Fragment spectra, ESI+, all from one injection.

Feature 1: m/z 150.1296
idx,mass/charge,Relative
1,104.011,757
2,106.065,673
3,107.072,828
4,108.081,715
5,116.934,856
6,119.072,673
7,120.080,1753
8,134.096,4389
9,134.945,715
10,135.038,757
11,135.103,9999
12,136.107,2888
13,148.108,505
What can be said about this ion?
Ion formula probably C10H16N+. Retention time: 2.1 min.
Assigned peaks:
134.096 = C9H12N+ (CH4 lost)
120.080 = C8H10N+ (C2H6 lost)
108.081 = C7H10N+ (C3H6 lost)
106.065 = C7H8N+ (C3H8 lost)

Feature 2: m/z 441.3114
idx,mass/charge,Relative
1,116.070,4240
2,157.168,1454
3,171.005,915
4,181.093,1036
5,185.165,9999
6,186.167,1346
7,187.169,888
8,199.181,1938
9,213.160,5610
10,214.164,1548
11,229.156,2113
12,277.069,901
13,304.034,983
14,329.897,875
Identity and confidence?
Likely formula C22H40N4O5 ([M+H]+, ion C22H41N4O5+). A better scan would help confirm this. Retention time: 3.5 min.
Assigned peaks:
213.160 = C11H21N2O2+
199.181 = C11H23N2O+
185.165 = C10H21N2O+
181.093 = C4H13N4O4+
171.005 = C5H3N2O5+
116.070 = C5H10NO2+

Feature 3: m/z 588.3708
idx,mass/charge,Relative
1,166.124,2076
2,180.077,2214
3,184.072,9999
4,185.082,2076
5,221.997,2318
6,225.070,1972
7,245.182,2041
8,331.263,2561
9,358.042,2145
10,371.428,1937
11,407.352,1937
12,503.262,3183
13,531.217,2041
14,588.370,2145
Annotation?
Tentatively the lipid PC 22:3 (C30H54NO8P, [M+H]+). A better scan would help confirm this. Retention time: 5.2 min.
Assigned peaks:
588.370 = precursor
407.352 = C26H47O3+
331.263 = C22H35O2+
221.997 = C9H5NO4P+
185.082 = C9H13O4+
184.072 = C5H15NO4P+
180.077 = C6H15NO3P+
166.124 = C10H16NO+

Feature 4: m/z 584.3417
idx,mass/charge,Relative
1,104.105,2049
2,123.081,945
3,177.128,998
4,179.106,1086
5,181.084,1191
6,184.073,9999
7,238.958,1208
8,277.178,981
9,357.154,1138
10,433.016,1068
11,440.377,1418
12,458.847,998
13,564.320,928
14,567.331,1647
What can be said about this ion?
Tentatively the lipid PC 22:5 (C30H50NO8P, [M+H]+). A better scan would help confirm this. Retention time: 5.4 min.
Assigned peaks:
277.178 = C17H25O3+
184.073 = C5H15NO4P+
181.084 = C10H13O3+
179.106 = C11H15O2+
177.128 = C12H17O+
123.081 = C8H11O+
104.105 = C5H14NO+

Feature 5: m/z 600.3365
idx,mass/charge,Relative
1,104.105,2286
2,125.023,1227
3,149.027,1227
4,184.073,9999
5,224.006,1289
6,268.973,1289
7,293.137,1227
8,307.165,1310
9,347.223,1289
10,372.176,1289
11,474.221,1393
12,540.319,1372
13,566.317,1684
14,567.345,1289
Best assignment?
Ion formula probably C30H51NO9P+. A better scan would help confirm this. Retention time: 5.5 min.
Assigned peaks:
474.221 = C22H37NO8P+
372.176 = C14H31NO8P+
347.223 = C21H31O4+
307.165 = C14H28O5P+
293.137 = C16H21O5+
125.023 = C6H5O3+

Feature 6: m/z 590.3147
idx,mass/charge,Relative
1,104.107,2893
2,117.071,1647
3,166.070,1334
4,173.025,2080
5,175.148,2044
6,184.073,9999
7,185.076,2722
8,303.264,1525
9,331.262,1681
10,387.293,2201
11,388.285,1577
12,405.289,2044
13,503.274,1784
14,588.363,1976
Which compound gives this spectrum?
Likely formula C28H48NO10P ([M+H]+, ion C28H49NO10P+). A better scan would help confirm this. Retention time: 5.6 min.
Assigned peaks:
503.274 = C25H44O8P+ (C3H5NO2 lost)
388.285 = C24H38NO3+
387.293 = C25H39O3+
331.262 = C22H35O2+
184.073 = C5H15NO4P+
175.148 = C13H19+
166.070 = C5H12NO5+
117.071 = C9H9+
104.107 = C5H14NO+
Structure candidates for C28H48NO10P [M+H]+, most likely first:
CCCCCc1oc(C=CCCCCCCCCC(=O)OCC(O)COP(=O)(O)OCC(N)C(=O)O)c(C)c1C (in silico), p=0.12
something else, p=0.88

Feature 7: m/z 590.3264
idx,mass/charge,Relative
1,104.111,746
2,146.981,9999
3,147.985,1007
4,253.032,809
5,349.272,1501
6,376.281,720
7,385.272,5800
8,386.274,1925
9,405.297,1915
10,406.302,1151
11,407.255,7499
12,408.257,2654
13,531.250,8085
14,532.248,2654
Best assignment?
Tentatively the lipid LPC 22:6 (C30H50NO7P, [M+Na]+). Retention time: 6.0 min.
Assigned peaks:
532.248 = C26H40NNaO7P+ (C4H10 lost)
531.250 = C27H41NaO7P+ (C3H9N lost)
146.981 = C2H5NaO4P+

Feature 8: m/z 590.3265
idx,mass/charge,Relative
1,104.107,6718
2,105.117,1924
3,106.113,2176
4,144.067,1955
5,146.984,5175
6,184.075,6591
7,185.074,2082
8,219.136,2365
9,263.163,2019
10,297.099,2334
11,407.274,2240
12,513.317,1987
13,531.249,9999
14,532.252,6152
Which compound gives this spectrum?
Tentatively the lipid LPC 22:6 (C30H50NO7P, [M+Na]+). A better scan would help confirm this. Retention time: 6.1 min.
Assigned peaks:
531.249 = C27H41NaO7P+ (C3H9N lost)
146.984 = C4H4O4P+
104.107 = C5H14NO+

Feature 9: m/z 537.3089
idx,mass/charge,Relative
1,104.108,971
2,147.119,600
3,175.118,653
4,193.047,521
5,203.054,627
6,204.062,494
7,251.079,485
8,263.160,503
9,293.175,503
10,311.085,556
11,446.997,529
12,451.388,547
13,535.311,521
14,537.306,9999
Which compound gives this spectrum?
Ion formula probably C24H52NaO7P2+. This ion alone may not settle the call. Retention time: 6.1 min.

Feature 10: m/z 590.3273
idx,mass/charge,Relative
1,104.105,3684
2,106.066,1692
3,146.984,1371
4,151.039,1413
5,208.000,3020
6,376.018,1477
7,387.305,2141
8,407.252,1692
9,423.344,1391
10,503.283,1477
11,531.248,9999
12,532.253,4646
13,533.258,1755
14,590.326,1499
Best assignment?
Tentatively the lipid LPC 22:6 (C30H50NO7P, [M+Na]+). A better scan would help confirm this. Retention time: 6.1 min.
Assigned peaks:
590.326 = precursor
531.248 = C27H41NaO7P+ (C3H9N lost)
151.039 = C8H7O3+
146.984 = C4H4O4P+
106.066 = C7H8N+
104.105 = C5H14NO+

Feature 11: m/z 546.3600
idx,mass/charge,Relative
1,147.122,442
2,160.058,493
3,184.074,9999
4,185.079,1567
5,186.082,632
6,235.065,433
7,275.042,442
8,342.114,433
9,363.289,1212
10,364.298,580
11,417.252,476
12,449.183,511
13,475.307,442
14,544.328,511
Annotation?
Tentatively the lipid LPC 20:3 (C28H52NO7P, [M+H]+). Retention time: 6.2 min.
Assigned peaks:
417.252 = C25H38O3P+
363.289 = C23H39O3+

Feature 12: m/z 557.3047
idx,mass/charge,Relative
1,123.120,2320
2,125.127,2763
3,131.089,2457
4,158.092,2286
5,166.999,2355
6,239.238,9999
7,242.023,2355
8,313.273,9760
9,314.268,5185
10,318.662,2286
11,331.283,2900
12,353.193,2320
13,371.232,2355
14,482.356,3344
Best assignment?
Ion formula C25H49O11S+; adduct and structure open. A better scan would help confirm this. Retention time: 6.4 min.

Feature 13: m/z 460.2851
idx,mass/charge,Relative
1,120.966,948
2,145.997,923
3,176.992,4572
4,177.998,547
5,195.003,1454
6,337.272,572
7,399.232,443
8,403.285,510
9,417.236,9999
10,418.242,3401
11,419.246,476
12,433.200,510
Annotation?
Tentatively the lipid LPE O-16:1 (C21H44NO6P, [M+Na]+). Retention time: 6.4 min.
Assigned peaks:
417.236 = C19H39NaO6P+ (C2H5N lost)
399.232 = C19H37NaO5P+ (C2H7NO lost)
337.272 = C19H38NaO3+
176.992 = C3H7NaO5P+
145.997 = C2H6NNaO3P+

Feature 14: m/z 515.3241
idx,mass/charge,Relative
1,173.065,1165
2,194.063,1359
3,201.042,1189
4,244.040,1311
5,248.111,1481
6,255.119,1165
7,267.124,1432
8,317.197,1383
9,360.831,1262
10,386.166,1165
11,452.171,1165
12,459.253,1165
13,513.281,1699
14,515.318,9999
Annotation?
Ion formula probably C25H48NaO9+. This ion alone may not settle the call. Retention time: 6.6 min.

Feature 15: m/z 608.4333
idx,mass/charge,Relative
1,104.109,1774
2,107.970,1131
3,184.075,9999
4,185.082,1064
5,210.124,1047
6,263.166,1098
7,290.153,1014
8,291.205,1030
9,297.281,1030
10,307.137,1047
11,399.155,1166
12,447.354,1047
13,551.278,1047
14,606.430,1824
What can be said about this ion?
Tentatively the lipid PC 23:0 (C31H62NO8P, [M+H]+). Retention time: 6.8 min.
Assigned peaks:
297.281 = C19H37O2+
263.166 = C16H23O3+
210.124 = C8H21NO3P+
185.082 = C9H13O4+

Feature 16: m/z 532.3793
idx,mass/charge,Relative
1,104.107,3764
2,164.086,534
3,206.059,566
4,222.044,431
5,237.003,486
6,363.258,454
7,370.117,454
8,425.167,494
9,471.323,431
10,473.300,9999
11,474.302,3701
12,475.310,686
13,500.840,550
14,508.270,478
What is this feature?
Tentatively the lipid LPC O-18:0 (C26H56NO6P, [M+Na]+). A better scan would help confirm this. Retention time: 6.9 min.
Assigned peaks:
473.300 = C23H47NaO6P+ (C3H9N lost)
471.323 = C24H49NaO5P+ (C2H7NO lost)
104.107 = C5H14NO+

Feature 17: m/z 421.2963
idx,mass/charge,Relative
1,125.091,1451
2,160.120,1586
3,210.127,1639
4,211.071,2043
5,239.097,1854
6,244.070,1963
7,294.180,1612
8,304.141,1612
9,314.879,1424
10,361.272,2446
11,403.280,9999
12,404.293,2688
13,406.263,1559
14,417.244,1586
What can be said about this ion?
Ion formula probably C25H41O5+. A better scan would help confirm this. Retention time: 7.3 min.

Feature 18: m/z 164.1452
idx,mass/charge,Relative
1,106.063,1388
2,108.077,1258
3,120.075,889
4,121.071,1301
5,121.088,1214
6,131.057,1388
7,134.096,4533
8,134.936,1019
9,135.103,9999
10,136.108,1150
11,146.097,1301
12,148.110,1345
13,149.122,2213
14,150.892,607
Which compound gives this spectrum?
Ion formula probably C11H18N+. A better scan would help confirm this. Retention time: 8.2 min.
Assigned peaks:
148.110 = C10H14N+ (CH4 lost)
134.096 = C9H12N+ (C2H6 lost)
106.063 = C7H8N+ (C4H10 lost)

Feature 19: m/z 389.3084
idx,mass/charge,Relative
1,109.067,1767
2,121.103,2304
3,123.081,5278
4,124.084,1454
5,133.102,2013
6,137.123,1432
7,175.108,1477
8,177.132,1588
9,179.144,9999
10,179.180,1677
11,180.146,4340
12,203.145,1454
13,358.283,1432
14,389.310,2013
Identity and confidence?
Ion formula probably C25H41O3+. A better scan would help confirm this. Retention time: 8.3 min.
Assigned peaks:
203.145 = C14H19O+
179.180 = C13H23+
179.144 = C12H19O+
133.102 = C10H13+
123.081 = C8H11O+
121.103 = C9H13+
109.067 = C7H9O+

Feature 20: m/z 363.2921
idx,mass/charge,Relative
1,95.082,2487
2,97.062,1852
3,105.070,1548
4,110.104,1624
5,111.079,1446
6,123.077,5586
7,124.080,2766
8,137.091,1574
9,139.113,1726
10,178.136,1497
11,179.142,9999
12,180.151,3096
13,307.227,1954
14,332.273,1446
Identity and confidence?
Ion formula probably C23H39O3+. A better scan would help confirm this. Retention time: 9.0 min.
Assigned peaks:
307.227 = C19H31O3+ (C4H8 lost)
179.142 = C12H19O+
139.113 = C9H15O+
111.079 = C7H11O+
105.070 = C8H9+

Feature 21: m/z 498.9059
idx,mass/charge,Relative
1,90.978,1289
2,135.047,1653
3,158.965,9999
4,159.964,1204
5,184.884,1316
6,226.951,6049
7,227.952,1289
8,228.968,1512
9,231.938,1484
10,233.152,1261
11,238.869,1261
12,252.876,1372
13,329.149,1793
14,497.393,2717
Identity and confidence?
Reads as inorganic or metal-containing ion. A better scan would help confirm this. Retention time: 9.9 min.

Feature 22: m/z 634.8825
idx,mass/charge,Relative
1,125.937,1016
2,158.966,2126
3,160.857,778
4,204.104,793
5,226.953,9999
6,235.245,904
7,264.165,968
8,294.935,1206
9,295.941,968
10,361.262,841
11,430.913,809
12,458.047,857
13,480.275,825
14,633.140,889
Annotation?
Reads as inorganic or metal-containing ion. A better scan would help confirm this. Retention time: 10.0 min.

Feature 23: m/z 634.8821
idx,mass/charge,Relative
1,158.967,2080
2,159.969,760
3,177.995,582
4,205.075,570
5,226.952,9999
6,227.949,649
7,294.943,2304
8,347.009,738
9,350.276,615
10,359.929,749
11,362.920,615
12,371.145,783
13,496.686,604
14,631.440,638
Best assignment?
Reads as inorganic or metal-containing ion. A better scan would help confirm this. Retention time: 10.6 min.

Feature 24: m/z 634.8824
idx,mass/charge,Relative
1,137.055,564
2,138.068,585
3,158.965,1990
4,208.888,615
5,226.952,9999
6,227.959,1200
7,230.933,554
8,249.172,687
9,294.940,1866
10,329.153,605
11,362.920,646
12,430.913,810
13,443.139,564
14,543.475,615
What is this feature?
Reads as inorganic or metal-containing ion. A better scan would help confirm this. Retention time: 10.6 min.

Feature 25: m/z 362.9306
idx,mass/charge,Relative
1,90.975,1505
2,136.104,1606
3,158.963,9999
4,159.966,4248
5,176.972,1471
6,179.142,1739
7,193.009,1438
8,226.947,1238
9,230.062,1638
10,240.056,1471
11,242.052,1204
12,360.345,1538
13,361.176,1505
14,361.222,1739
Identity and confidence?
Reads as inorganic or metal-containing ion. A better scan would help confirm this. Retention time: 10.7 min.

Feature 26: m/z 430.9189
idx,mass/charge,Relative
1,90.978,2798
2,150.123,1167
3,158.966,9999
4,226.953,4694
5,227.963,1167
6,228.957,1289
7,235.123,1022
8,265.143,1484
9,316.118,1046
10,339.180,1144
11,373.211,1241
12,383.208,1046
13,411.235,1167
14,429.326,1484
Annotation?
Reads as inorganic or metal-containing ion. Retention time: 11.0 min.

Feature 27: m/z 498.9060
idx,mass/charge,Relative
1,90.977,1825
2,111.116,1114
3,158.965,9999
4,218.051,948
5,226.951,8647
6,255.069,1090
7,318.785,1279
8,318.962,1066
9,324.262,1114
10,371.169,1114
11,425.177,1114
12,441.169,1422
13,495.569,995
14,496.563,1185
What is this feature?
Reads as inorganic or metal-containing ion. A better scan would help confirm this. Retention time: 11.0 min.

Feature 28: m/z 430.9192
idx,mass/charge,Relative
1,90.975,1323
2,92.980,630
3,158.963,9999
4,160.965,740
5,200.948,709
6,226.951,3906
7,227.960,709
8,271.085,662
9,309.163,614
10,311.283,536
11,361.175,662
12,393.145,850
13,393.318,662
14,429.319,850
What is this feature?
Reads as inorganic or metal-containing ion. Retention time: 11.0 min.

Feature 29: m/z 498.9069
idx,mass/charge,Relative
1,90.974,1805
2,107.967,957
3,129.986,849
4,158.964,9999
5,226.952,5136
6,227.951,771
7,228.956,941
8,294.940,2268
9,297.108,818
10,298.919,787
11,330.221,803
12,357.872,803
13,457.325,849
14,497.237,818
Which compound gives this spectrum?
Reads as inorganic or metal-containing ion. Retention time: 11.0 min.

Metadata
Sample origin: Acropora yongei
Mass spectrometer: maXis
Preparation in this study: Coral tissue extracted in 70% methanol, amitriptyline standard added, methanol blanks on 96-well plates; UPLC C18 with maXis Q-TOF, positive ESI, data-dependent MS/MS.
Material: coral tissue extract
Extract: 70% methanol
Method: C18 UPLC, positive ESI, maXis Q-TOF
Data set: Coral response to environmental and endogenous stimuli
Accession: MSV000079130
